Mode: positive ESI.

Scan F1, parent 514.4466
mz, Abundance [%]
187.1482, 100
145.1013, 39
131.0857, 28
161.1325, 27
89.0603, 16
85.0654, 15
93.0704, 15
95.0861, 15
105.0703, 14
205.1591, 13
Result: Low-mass fragments fit 145.1013 C11H13+, 131.0857 C10H11+, 105.0703 C8H9+, 95.0861 C7H11+, 93.0704 C7H9+, 89.0603 C4H9O2+, 85.0654 C5H9O+. Formula: undetermined. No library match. Eluted at 12.1 min.

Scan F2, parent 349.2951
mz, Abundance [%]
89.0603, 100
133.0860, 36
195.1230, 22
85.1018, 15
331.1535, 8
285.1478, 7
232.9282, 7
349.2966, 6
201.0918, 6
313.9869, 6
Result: Candidate ion formulas, none certain: C19H41O5+ (score 0.76, explains 42%). The first would be C19H40O5 as [M+H]+. If C19H41O5+: fragment formulas: 195.1230 C8H19O5+, 85.1018 C6H13+. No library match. Eluted at 13.1 min.

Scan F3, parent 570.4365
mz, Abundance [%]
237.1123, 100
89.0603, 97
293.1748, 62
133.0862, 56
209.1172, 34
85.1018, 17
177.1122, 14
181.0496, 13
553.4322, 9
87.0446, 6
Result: Tentative composition C32H60NO7+. Another ion of the same compound would help confirm this. Confidence 0.59. Eluted at 12.0 min.
Fragment ions: 85.1018 = C6H13+ | 87.0446 = C4H7O2+ | 181.0496 = C9H9O4+ | 209.1172 = C12H17O3+ | 237.1123 = C13H17O4+

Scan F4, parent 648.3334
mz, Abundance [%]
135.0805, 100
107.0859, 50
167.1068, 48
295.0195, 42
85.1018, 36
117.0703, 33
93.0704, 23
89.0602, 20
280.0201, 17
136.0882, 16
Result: Low-mass fragments fit 135.0805 C9H11O+, 117.0703 C9H9+, 107.0859 C8H11+, 93.0704 C7H9+, 89.0602 C4H9O2+, 85.1018 C6H13+. Formula: undetermined. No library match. Eluted at 12.3 min.

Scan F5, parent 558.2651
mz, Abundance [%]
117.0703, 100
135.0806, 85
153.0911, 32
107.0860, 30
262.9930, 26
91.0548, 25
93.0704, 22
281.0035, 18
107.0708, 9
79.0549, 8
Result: Low-mass fragments fit 135.0806 C9H11O+, 117.0703 C9H9+, 107.0860 C8H11+, 107.0708 C4H11O3+, 93.0704 C7H9+, 91.0548 C7H7+, 79.0549 C6H7+. Formula: undetermined. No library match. Eluted at 11.8 min.

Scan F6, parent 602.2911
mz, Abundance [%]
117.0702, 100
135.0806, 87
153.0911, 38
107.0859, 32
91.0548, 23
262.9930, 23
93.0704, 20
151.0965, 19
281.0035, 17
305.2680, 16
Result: Low-mass fragments fit 135.0806 C9H11O+, 117.0702 C9H9+, 107.0859 C8H11+, 93.0704 C7H9+, 91.0548 C7H7+. Formula: undetermined. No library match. Eluted at 11.7 min.

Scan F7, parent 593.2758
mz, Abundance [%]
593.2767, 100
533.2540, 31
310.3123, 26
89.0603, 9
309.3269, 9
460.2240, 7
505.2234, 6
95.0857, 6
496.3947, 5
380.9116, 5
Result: Tentative composition C35H37N4O5+. Another ion of the same compound would help confirm this. Eluted at 11.3 min.

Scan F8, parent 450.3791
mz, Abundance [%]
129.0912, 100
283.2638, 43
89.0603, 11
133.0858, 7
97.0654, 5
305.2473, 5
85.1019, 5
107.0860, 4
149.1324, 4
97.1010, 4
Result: [M+NH4]+ of C24H48O6; a weak lead is 2-[2-[2-(2-hydroxyethoxy)ethoxy]ethoxy]ethyl hexadecanoate, CCCCCCCCCCCCCCCC(=O)OCCOCCOCCOCCO or something close to it. Confidence 0.51. Eluted at 11.4 min.
Fragment ions: 85.1019 = C6H13+ | 97.0654 = C6H9O+ | 129.0912 = C7H13O2+
Candidates for C24H48O6 [M+NH4]+, with the chance of each: 2-[2-[2-(2-hydroxyethoxy)ethoxy]ethoxy]ethyl hexadecanoate, CCCCCCCCCCCCCCCC(=O)OCCOCCOCCOCCO, p=0.29 | other, p=0.71

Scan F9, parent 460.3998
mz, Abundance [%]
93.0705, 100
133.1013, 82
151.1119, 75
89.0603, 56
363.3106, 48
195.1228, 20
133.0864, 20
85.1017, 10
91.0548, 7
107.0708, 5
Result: Ion C26H54NO5+, likely [M+NH4]+ of C26H50O5; structure open. Confidence 0.84. Eluted at 11.5 min.
Fragment ions: 85.1017 = C6H13+ | 91.0548 = C7H7+ | 93.0705 = C7H9+ | 107.0708 = C4H11O3+ | 133.1013 = C10H13+ | 151.1119 = C10H15O+ | 195.1228 = C8H19O5+

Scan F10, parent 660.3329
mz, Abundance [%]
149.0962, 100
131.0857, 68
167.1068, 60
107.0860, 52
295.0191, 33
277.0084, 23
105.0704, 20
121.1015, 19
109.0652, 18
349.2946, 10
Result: Low-mass fragments fit 149.0962 C10H13O+, 131.0857 C10H11+, 121.1015 C9H13+, 109.0652 C7H9O+, 107.0860 C8H11+, 105.0704 C8H9+. Formula: undetermined. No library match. Eluted at 11.7 min.

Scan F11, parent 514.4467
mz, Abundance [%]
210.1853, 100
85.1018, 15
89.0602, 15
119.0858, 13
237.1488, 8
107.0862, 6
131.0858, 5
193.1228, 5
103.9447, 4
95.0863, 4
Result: Low-mass fragments fit 119.0858 C9H11+, 107.0862 C8H11+, 89.0602 C4H9O2+, 85.1018 C6H13+. Formula: undetermined. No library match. Eluted at 11.8 min.

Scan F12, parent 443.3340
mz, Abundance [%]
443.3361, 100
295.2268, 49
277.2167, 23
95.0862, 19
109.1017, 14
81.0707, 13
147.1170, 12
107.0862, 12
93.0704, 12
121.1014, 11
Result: Tentative composition C23H48NaO6+. Another ion of the same compound would help confirm this. Confidence 0.74. Eluted at 11.1 min.
Fragment ions: 81.0707 = C6H9+ | 93.0704 = C7H9+ | 95.0862 = C7H11+ | 107.0862 = C8H11+ | 109.1017 = C8H13+ | 121.1014 = C9H13+ | 147.1170 = C11H15+ | 443.3361 = C23H48NaO6+ (precursor)

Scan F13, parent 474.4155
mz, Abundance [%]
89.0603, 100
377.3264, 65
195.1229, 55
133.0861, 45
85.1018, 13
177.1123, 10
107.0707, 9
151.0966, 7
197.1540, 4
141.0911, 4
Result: Ion C27H56NO5+, likely [M+NH4]+ of C27H52O5; structure open. Confidence 0.84. Eluted at 11.9 min.
Fragment ions: 85.1018 = C6H13+ | 107.0707 = C4H11O3+ | 151.0966 = C6H15O4+ | 195.1229 = C8H19O5+ | 197.1540 = C12H21O2+

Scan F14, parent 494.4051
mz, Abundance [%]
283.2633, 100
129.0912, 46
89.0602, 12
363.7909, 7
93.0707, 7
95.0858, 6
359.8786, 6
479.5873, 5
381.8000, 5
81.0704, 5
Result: Tentative composition C26H56NO7+. Another ion of the same compound would help confirm this. Much of the strong signal is not assigned to this ion. Eluted at 11.4 min.

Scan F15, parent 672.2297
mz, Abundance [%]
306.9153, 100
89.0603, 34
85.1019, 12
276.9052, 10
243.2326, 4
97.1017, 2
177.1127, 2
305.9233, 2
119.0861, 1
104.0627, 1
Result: Low-mass fragments fit 89.0603 C4H9O2+, 85.1019 C6H13+. Formula: undetermined. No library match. Eluted at 12.8 min.

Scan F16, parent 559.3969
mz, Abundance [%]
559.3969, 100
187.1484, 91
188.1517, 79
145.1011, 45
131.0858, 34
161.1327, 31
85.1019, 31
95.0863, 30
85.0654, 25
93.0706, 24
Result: Tentative composition C32H56NaO6+. Another ion of the same compound would help confirm this. Confidence 0.75. Eluted at 12.1 min.
Fragment ions: 85.0654 = C5H9O+ | 85.1019 = C6H13+ | 93.0706 = C7H9+ | 95.0863 = C7H11+ | 131.0858 = C10H11+ | 145.1011 = C11H13+ | 161.1327 = C12H17+ | 187.1484 = C14H19+ | 559.3969 = C32H56NaO6+ (precursor)

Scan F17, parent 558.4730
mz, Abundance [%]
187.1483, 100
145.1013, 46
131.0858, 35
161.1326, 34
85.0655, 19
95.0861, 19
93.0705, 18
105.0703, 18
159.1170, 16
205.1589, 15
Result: Tentative composition C32H64NO6+. Another ion of the same compound would help confirm this. Confidence 0.87. Eluted at 12.0 min.
Fragment ions: 85.0655 = C5H9O+ | 93.0705 = C7H9+ | 95.0861 = C7H11+ | 105.0703 = C8H9+ | 131.0858 = C10H11+ | 145.1013 = C11H13+ | 159.1170 = C12H15+ | 161.1326 = C12H17+ | 187.1483 = C14H19+ | 205.1589 = C14H21O+

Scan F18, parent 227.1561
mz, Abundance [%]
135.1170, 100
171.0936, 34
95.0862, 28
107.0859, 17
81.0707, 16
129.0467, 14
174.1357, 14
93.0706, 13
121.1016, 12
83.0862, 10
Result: Tentative composition C14H24Cl+. Confidence 0.66. Eluted at 11.4 min.
Fragment ions: 81.0707 = C6H9+ | 83.0862 = C6H11+ | 93.0706 = C7H9+ | 95.0862 = C7H11+ | 107.0859 = C8H11+ | 121.1016 = C9H13+ | 129.0467 = C7H10Cl+ (C7H14 lost) | 135.1170 = C10H15+ (C4H9Cl lost) | 171.0936 = C10H16Cl+ (C4H8 lost)

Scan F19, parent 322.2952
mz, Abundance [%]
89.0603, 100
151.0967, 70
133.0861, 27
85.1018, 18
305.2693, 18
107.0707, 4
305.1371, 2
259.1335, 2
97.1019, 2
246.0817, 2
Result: [M+NH4]+ of C17H36O4; a weak lead is 2-[2-(2-undecoxyethoxy)ethoxy]ethanol, CCCCCCCCCCCOCCOCCOCCO or something close to it. Confidence 0.69. Eluted at 13.2 min.
Fragment ions: 85.1018 = C6H13+ | 107.0707 = C4H11O3+ | 151.0967 = C6H15O4+ | 305.2693 = C17H37O4+ (NH3 lost)
Candidates for C17H36O4 [M+NH4]+, with the chance of each: 2-[2-(2-undecoxyethoxy)ethoxy]ethanol, CCCCCCCCCCCOCCOCCOCCO, p=0.69 | 2-[2-[2-(9-methyldecoxy)ethoxy]ethoxy]ethanol, CC(C)CCCCCCCCOCCOCCOCCO, p=0.07 | other, p=0.24

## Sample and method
Source given for the study: environmental samples
Acquired on: Q Exactive
Preparation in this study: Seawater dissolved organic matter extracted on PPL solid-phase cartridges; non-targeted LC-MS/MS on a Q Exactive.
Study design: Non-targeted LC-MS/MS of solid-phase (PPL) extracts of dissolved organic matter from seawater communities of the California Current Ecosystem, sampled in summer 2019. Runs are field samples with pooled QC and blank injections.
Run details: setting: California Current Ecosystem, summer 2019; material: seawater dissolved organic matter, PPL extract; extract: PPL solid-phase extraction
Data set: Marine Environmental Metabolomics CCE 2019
